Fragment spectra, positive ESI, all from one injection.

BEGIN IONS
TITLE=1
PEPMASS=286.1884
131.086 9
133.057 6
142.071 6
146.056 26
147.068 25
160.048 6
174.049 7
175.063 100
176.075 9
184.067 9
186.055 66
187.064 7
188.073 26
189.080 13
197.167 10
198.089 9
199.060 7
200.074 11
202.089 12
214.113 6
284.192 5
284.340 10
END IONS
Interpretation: Likely calcium adduct ion: CaC17H28N+. This scan alone may not settle the call. RT 5.4 min.

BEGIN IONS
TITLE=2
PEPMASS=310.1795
70.065 13 C4H8N+
71.071 7
84.083 10
104.055 19
116.071 7 C5H10NO2+
120.082 36 C8H10N+
121.082 6
125.070 5 C6H9N2O+
129.103 22 C6H13N2O+
130.089 27
147.115 44
153.107 7
171.080 5 C12H11O+
181.099 9
217.134 47 C13H17N2O+ (C2H7NO3 lost)
218.139 7
226.157 31 C11H20N3O2+ (C4H4O2 lost)
227.145 9
244.167 100 C11H22N3O3+ (C4H2O lost)
245.159 7
254.138 6 C13H20NO4+ (C2H4N2 lost)
300.176 22
END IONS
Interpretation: Ion formula probably C15H24N3O4+. This spectrum alone may not be enough to confirm it. RT 2.4 min.
Chance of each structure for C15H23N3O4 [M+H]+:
Pro-Pro-Pro, O=C(O)C1CCCN1C(=O)C1CCCN1C(=O)C1CCCN1 0.47
other 0.53

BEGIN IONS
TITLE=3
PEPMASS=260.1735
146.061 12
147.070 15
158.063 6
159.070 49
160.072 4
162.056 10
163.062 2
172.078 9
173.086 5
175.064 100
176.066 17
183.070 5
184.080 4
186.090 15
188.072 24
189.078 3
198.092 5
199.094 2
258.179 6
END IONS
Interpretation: Likely calcium adduct ion: CaC15H26N+. This scan alone may not settle the call. RT 3.8 min.

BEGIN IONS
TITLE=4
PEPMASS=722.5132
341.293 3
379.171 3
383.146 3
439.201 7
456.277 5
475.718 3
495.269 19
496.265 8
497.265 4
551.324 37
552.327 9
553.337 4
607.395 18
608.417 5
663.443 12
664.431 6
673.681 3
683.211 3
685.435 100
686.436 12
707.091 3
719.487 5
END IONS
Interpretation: Ion formula probably C39H74NNaO7P+. Another ion of the same compound would help confirm this. Some main peaks are unassigned, so the spectrum may be mixed. RT 7.2 min.

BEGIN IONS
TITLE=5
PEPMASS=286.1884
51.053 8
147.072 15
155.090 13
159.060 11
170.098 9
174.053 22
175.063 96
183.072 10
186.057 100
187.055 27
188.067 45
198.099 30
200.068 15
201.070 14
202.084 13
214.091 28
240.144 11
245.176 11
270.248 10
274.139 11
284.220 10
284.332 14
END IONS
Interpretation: Likely calcium adduct ion: CaC17H28N+. This scan alone may not settle the call. RT 8.5 min.

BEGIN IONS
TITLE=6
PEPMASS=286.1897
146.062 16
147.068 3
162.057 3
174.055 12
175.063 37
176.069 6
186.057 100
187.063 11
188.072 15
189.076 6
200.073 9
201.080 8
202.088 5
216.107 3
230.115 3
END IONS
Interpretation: Likely calcium adduct ion: CaC15H29NNa+. RT 4.9 min.

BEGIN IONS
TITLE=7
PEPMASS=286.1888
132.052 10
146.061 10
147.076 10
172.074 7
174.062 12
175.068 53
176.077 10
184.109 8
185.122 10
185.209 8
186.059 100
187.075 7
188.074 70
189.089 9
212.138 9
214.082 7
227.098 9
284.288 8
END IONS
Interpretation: Likely calcium adduct ion: CaC17H28N+. This scan alone may not settle the call. RT 7.3 min.

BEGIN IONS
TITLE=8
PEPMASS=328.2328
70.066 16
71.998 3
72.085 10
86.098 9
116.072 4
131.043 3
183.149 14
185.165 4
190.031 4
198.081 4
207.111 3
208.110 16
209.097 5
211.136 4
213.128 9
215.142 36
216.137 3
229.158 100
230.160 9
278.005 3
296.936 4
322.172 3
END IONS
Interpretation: Ion formula probably C14H34NO7+. This spectrum alone may not be enough to confirm it. Some main peaks are unassigned, so the spectrum may be mixed. RT 2.2 min.

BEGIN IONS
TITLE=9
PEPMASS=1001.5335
155.089 32
183.149 51 C10H19N2O+
230.117 39
231.113 13 C13H15N2O2+
233.127 29
252.133 22
261.125 29
329.187 16
337.223 82
365.221 100
366.228 25
383.128 12
390.188 13
408.185 13
476.251 11
484.279 23
505.251 12
528.276 12
594.328 74
595.328 21
772.423 16
944.047 12
END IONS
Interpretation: Ion formula probably C47H73N10O14+. This spectrum alone may not be enough to confirm it. RT 2.9 min.
Chance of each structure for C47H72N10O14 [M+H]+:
CC(C)CC(NC(=O)C(NC(=O)C1CCCN1C(=O)C(CCC(=O)O)NC(=O)C(CCC(N)=O)NC(=O)C(N)Cc1ccc(O)cc1)C(C)C)C(=O)NCC(=O)N1CCCC1C(=O)NC(C(=O)O)C(C)C 0.19
other 0.81

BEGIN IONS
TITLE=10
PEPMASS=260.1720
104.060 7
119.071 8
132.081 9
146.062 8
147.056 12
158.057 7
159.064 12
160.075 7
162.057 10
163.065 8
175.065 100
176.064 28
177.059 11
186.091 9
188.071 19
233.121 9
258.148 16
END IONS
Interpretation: Likely calcium adduct ion: CaC15H26N+. This scan alone may not settle the call. RT 8.5 min.

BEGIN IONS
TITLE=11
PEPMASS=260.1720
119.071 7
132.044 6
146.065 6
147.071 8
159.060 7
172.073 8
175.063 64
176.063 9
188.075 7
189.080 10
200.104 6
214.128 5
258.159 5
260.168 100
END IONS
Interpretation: Likely calcium adduct ion: CaC15H26N+. This scan alone may not settle the call. RT 7.4 min.

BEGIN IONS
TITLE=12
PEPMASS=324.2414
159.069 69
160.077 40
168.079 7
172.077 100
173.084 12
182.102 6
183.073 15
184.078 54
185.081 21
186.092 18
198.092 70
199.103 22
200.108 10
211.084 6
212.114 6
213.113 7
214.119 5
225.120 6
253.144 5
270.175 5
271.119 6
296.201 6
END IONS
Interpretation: Likely calcium adduct ion: CaC17H36N2O+. RT 5.1 min.

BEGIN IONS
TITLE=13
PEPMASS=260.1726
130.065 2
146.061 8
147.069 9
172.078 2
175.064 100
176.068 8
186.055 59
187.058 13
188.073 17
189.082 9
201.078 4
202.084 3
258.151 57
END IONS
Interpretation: Likely calcium adduct ion: CaC15H26N+. This scan alone may not settle the call. RT 4.3 min.

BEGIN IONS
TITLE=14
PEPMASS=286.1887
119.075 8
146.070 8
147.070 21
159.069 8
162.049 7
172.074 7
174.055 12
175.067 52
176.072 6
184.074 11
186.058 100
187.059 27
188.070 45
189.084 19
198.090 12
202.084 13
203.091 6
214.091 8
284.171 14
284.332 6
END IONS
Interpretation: Likely calcium adduct ion: CaC17H28N+. This scan alone may not settle the call. RT 6.1 min.

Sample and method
Sample origin: Pseudomonas aeruginosa
Mass spectrometer: microTOF LC
Preparation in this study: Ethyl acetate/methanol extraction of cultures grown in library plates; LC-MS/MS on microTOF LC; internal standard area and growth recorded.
Extract: ethyl acetate/methanol
Strain: PA14
Genotype: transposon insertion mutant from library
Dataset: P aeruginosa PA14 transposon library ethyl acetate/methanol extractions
